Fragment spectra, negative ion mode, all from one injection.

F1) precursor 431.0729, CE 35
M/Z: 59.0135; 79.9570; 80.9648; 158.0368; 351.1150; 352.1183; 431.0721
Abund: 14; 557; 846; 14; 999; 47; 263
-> Losses from the precursor: SO3 to 351.1150. Tentative formulas, best first: C22H20ClO5S- 0.26; C20H19N2O5S2- 0.09. Eluted at 0.7 min.

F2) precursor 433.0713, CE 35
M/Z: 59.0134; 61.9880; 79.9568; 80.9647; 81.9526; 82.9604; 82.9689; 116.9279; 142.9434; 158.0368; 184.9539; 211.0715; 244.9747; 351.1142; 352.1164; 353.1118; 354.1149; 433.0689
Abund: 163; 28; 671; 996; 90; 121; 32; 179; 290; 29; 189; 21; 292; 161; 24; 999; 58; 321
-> Likely inorganic or metal-containing ion. (p = 0.65). Eluted at 0.7 min.

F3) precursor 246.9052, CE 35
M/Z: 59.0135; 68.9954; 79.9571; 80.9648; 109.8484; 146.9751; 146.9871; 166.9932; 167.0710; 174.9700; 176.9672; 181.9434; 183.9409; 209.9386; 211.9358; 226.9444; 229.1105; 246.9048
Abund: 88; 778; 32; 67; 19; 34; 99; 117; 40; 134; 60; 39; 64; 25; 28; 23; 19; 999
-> Ion formula C8Cl3N2O-; adduct and structure open. What was isolated is the M+2 isotope of that ion. Eluted at 0.8 min.

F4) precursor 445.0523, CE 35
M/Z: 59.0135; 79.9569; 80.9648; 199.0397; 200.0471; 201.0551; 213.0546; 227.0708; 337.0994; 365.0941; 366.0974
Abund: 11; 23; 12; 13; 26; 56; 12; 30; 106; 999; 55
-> Losses from the precursor: SO3 to 365.0941. Tentative formulas, best first: C22H18ClO6S- 0.18; C20H17N2O6S2- 0.09. Eluted at 0.8 min.

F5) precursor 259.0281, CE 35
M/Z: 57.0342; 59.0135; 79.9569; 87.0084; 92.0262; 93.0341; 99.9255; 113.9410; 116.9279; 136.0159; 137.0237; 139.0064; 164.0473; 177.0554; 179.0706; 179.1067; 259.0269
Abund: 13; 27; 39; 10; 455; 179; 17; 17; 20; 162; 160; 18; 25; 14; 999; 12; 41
assignment: -; -; -; -; C6H4O-•; C6H5O-; -; -; -; C7H4O3-•; C7H5O3-; -; -; -; C10H11O3- (loss of SO3); -; C10H11O6S- (precursor)
-> [M-H]- of C10H12O6S; a weak lead is propyl 4-hydroxybenzoate sulfate, CCCOC(=O)c1ccc(OS(=O)(=O)O)cc1 or something close to it. Likely class: Benzene and substituted derivatives. (p = 0.52). Eluted at 0.8 min.
Structure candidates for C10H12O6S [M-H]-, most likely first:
  44% propyl 4-hydroxybenzoate sulfate, CCCOC(=O)c1ccc(OS(=O)(=O)O)cc1
  56% other

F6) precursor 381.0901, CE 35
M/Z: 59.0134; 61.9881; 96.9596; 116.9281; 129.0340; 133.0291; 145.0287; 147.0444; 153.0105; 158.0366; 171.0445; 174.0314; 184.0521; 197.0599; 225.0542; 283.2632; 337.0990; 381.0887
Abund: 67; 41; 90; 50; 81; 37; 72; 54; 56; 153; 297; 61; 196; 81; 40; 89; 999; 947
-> Losses from the precursor: CO2 to 337.0990. Tentative formulas, best first: C22H18ClO4- 0.62. Top candidate: [M-H]- of C22H19ClO4. Assuming C22H18ClO4-: peaks explained: 337.0990 C21H18ClO2-, 225.0542 C14H9O3-, 197.0599 C13H9O2-, 171.0445 C11H7O2-, 153.0105 C8H6ClO-, 147.0444 C9H7O2-, 145.0287 C9H5O2-, 129.0340 C9H5O-, 59.0134 C2H3O2-. Eluted at 0.8 min.

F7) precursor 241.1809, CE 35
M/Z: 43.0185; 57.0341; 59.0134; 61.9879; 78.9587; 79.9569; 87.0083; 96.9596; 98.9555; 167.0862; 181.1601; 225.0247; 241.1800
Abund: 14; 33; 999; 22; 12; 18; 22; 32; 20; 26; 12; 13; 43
assignment: -; -; C2H3O2-; -; -; -; -; -; -; -; -; -; C14H25O3- (precursor)
-> Ion C14H25O3-, likely [M-H]- of C14H26O3; structure open. (p = 0.82). Eluted at 1.4 min.

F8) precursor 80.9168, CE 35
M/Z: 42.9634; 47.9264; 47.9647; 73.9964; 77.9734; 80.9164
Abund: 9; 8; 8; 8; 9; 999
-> Likely inorganic or metal-containing ion. (p = 0.65). Eluted at 2.2 min.

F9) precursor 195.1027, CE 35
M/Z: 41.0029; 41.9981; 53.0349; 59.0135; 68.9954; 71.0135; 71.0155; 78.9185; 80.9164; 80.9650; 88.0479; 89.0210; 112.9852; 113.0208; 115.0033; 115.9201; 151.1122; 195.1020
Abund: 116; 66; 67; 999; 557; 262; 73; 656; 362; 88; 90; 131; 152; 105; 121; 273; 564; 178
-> Ion formula C11H15O3-; adduct and structure open. Possibly formed in the source. Some main peaks are unassigned, so the spectrum may be mixed. Eluted at 2.6 min.

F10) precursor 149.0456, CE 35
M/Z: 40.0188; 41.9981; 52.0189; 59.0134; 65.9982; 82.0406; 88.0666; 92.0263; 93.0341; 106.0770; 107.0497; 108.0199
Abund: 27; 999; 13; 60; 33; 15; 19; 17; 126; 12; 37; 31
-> Ion formula C5H9O5-; adduct and structure open. Some main peaks are unassigned, so the spectrum may be mixed. Eluted at 3.9 min.

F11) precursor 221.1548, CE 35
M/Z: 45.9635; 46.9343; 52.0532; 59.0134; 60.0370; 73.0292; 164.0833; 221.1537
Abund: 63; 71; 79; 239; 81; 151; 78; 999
assignment: -; -; -; C2H3O2-; -; C3H5O2-; C10H12O2-•; C14H21O2- (precursor)
-> Ion C14H21O2-, likely [M-H]- of C14H22O2; structure open. (p = 0.80). Eluted at 5.4 min.

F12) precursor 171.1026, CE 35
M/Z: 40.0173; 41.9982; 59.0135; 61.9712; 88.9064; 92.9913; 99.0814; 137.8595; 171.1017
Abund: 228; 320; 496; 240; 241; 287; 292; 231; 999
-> Ion formula C9H15O3-; adduct and structure open. Eluted at 6.0 min.

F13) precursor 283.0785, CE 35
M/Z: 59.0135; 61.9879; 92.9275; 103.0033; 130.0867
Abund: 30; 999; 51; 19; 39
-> Tentative formulas, best first: C8H15N2O9- 0.91. The spectrum may be mixed. Eluted at 6.6 min.

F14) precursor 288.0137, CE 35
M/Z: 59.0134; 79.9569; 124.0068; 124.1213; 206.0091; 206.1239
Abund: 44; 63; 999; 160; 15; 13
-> Tentative formulas, best first: C7H15NO5PS2- 0.14. Eluted at 7.4 min.

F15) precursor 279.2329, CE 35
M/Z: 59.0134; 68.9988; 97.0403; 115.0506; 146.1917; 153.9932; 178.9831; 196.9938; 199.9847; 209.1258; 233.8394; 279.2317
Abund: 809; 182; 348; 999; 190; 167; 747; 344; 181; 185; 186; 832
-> By mass alone: 59.0134 C2H3O2-. Eluted at 7.7 min.

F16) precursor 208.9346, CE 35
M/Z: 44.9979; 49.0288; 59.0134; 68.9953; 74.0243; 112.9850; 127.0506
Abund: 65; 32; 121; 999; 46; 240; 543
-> Unassigned. Eluted at 8.3 min.

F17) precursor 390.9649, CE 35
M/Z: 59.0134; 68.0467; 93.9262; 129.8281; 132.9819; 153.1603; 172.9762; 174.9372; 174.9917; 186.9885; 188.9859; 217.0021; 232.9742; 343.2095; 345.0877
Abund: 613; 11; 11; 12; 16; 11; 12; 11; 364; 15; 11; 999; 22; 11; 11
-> By mass alone: 59.0134 C2H3O2-. Tentative formulas, best first: C12H6Cl2FN4O6- 0.11. Eluted at 11.1 min.

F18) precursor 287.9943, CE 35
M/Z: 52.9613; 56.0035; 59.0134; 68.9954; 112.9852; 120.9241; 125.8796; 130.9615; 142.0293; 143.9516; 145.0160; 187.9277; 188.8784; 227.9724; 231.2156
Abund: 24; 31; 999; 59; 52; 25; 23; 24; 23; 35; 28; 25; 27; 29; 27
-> By mass alone: 59.0134 C2H3O2-. Tentative formulas, best first: C8H8N3O5P2- 0.32. Eluted at 12.2 min.

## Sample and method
Organism or sample type: Homo sapiens
Acquired on: Thermo Orbitrap Fusion Lumos Tribrid
Study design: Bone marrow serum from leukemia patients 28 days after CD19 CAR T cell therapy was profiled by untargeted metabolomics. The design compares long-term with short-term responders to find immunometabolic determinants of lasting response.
Material: bone marrow serum
Treatment: CD19 CAR T cell therapy
Time: day 28 after CAR T infusion
Method: HILIC negative
Clinical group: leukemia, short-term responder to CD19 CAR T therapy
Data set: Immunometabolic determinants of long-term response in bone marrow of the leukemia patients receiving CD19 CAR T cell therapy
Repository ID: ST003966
